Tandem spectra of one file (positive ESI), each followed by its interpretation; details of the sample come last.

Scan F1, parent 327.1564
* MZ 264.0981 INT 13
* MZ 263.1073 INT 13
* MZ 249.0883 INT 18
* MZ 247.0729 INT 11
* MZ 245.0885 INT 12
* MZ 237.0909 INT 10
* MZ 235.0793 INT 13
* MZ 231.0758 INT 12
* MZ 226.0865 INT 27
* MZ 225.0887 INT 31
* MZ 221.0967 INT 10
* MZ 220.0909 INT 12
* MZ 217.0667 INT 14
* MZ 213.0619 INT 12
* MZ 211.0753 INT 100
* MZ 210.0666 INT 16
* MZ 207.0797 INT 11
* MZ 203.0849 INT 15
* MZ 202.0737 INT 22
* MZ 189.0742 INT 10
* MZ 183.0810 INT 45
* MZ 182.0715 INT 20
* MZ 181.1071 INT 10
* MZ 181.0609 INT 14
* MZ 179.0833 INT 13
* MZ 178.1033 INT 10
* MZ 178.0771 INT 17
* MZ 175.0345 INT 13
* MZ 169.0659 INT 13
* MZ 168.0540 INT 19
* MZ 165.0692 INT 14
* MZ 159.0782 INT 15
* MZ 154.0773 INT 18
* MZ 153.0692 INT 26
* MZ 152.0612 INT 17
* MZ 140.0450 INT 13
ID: Tentative composition C20H23O4+. This ion alone may not settle the call. Elutes at 189 s.

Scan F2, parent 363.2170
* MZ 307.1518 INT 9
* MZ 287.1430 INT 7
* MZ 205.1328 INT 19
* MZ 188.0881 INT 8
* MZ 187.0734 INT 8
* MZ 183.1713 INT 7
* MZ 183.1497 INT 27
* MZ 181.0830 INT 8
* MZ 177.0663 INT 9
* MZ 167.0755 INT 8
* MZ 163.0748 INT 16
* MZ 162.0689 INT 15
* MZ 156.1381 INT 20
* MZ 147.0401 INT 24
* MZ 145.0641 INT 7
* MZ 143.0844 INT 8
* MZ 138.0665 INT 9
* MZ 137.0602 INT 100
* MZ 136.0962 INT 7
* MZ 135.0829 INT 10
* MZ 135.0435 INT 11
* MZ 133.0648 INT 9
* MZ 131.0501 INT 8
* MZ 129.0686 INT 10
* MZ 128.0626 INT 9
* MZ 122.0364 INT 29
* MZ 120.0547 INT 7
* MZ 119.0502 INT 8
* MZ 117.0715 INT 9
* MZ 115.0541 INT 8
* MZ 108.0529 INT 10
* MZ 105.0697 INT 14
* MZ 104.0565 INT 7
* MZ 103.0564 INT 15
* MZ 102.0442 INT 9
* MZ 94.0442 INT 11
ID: Tentative composition C21H31O5+. Elutes at 214 s.
Peak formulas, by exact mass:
  163.0748 C10H11O2+
  145.0641 C10H9O+
  137.0602 C8H9O2+
  135.0435 C8H7O2+
  133.0648 C9H9O+
  131.0501 C9H7O+
  122.0364 C7H6O2+•
  115.0541 C9H7+
  105.0697 C8H9+

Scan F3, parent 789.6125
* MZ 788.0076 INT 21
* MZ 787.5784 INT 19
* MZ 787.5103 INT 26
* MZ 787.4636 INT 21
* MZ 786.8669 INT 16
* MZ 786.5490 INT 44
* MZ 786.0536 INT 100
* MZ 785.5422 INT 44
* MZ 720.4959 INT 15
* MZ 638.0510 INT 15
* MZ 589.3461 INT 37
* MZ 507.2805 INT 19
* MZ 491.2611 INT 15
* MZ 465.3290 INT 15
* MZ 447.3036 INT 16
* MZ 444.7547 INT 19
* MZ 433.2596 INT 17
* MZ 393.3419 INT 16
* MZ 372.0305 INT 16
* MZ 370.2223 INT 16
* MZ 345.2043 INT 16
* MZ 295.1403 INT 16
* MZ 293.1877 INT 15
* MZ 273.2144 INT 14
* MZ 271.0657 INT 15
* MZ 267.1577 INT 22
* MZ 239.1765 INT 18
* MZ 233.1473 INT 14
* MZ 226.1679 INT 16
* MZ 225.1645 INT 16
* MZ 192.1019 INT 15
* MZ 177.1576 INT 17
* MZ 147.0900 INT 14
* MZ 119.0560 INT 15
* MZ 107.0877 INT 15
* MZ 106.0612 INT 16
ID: Tentative composition C43H86N2O8P+. A better scan would help confirm this. Elutes at 428 s.

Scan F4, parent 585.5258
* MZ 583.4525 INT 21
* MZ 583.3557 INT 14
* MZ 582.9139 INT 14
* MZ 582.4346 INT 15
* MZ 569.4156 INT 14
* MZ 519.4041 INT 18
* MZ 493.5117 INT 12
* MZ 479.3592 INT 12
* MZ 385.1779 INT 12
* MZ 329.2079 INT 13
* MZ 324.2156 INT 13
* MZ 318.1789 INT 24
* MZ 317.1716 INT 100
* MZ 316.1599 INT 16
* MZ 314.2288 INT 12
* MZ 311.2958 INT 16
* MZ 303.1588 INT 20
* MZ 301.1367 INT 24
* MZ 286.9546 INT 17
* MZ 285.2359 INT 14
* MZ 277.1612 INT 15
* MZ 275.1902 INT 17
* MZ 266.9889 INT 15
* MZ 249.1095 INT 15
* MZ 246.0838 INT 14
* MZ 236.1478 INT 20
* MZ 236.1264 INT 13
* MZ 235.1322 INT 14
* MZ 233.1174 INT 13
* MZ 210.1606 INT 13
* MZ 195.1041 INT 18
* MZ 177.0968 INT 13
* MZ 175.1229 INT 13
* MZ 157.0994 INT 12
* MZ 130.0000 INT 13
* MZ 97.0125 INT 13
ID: Tentative composition C39H69O3+. Elutes at 509 s.

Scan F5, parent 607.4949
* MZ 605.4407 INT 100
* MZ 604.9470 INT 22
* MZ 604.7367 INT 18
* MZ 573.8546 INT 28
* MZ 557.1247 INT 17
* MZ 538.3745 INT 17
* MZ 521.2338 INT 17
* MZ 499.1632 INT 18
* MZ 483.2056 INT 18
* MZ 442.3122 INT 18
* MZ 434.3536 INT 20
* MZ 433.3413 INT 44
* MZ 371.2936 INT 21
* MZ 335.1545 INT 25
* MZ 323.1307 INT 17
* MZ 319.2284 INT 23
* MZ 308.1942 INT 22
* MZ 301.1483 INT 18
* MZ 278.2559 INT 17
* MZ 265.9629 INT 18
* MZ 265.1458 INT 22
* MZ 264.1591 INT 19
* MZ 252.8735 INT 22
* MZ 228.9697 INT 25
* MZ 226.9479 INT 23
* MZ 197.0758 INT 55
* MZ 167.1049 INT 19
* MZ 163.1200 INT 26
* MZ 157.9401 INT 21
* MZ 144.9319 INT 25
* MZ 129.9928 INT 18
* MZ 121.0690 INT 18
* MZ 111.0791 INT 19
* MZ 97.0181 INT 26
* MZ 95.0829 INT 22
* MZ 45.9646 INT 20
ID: Tentative composition C37H67O6+. Elutes at 513 s.

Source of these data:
Source given for the study: LapTop
MS platform: maXis
Study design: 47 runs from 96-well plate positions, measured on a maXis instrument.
Title: LapTop v2
